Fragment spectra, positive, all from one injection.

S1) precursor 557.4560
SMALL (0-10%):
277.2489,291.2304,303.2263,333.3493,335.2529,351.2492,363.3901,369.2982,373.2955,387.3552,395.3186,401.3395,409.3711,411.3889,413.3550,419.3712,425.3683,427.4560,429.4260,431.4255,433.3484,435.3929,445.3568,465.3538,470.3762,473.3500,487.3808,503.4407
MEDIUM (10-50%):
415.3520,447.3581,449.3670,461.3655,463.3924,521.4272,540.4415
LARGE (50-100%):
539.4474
Ion formula probably C36H61O4+. Observed at 7.2 min.

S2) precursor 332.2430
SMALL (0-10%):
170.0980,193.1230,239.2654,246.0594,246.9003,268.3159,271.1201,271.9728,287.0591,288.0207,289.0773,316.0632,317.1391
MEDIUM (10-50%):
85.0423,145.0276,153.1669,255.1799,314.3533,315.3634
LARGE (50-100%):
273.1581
Ion formula probably C17H34NO5+. Another ion of the same compound would help confirm this. Some main peaks are unassigned, so the spectrum may be mixed. Observed at 3.1 min.

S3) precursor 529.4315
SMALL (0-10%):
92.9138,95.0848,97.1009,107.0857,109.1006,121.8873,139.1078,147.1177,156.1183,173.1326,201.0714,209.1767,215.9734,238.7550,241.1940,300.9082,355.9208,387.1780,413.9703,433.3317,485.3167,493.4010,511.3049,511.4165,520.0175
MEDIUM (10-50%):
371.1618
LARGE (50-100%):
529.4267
Low-mass fragments fit 173.1326 C13H17+, 109.1006 C8H13+, 107.0857 C8H11+, 97.1009 C7H13+. Observed at 6.6 min.

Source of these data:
Sample origin: Homo sapiens
Acquired on: LTQ Velos ETD
Preparation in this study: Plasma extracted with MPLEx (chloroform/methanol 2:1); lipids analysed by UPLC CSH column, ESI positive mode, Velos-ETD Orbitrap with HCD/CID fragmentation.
Material: blood plasma
Clinical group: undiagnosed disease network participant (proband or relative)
Method: LC-MS/MS lipidomics, positive mode
Study: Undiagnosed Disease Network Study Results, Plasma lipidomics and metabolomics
